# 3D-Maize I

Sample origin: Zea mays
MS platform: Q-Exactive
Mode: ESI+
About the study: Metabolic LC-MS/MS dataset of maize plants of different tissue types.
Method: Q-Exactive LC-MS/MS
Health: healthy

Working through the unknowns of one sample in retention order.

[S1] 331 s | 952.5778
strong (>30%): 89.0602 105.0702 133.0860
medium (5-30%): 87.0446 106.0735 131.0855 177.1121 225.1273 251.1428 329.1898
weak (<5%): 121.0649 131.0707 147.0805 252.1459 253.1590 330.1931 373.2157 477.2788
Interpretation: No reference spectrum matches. No confident formula. Small ions: 131.0855 C10H11+, 105.0702 C8H9+, 89.0602 C4H9O2+, 87.0446 C4H7O2+. Commonly read as 89.0602 (polyethylene glycol unit), though other structures fit.

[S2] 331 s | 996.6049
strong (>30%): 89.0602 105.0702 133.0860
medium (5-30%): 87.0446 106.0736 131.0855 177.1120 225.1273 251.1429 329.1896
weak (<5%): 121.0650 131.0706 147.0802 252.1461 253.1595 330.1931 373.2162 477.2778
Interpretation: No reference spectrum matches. No confident formula. Small ions: 131.0855 C10H11+, 105.0702 C8H9+, 89.0602 C4H9O2+, 87.0446 C4H7O2+. Commonly read as 89.0602 (polyethylene glycol unit), though other structures fit.

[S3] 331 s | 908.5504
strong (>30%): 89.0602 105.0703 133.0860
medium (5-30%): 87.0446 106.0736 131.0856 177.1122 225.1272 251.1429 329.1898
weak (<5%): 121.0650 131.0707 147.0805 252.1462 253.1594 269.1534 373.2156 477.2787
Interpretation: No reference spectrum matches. No confident formula. Small ions: 131.0856 C10H11+, 105.0703 C8H9+, 89.0602 C4H9O2+, 87.0446 C4H7O2+. Commonly read as 89.0602 (polyethylene glycol unit), though other structures fit.

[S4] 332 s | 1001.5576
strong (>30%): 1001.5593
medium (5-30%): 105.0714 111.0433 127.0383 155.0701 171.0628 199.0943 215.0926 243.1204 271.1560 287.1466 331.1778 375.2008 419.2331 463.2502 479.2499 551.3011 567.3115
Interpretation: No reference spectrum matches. No confident formula.

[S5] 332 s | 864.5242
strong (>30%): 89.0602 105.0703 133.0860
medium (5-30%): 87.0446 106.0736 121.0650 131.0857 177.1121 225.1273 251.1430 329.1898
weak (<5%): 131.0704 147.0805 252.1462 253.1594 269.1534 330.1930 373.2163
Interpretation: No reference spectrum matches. No confident formula. Small ions: 131.0857 C10H11+, 105.0703 C8H9+, 89.0602 C4H9O2+, 87.0446 C4H7O2+. Commonly read as 89.0602 (polyethylene glycol unit), though other structures fit.

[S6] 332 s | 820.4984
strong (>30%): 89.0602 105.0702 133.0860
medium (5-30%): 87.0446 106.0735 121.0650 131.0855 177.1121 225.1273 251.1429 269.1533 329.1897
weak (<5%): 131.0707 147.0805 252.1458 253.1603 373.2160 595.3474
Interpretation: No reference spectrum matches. No confident formula. Small ions: 131.0855 C10H11+, 105.0702 C8H9+, 89.0602 C4H9O2+, 87.0446 C4H7O2+. Commonly read as 89.0602 (polyethylene glycol unit), though other structures fit.

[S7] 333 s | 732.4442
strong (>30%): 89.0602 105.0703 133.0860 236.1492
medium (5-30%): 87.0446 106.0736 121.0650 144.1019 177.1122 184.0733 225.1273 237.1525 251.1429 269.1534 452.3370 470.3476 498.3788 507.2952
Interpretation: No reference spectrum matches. No confident formula. Small ions: 105.0703 C8H9+, 89.0602 C4H9O2+, 87.0446 C4H7O2+. Commonly read as 89.0602 (polyethylene glycol unit), though other structures fit.

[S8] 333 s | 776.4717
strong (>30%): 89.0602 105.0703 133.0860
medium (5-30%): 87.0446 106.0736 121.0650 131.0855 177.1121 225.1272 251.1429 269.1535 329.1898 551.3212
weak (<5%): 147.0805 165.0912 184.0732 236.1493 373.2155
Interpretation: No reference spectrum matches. No confident formula. Small ions: 131.0855 C10H11+, 105.0703 C8H9+, 89.0602 C4H9O2+, 87.0446 C4H7O2+. Commonly read as 89.0602 (polyethylene glycol unit), though other structures fit.
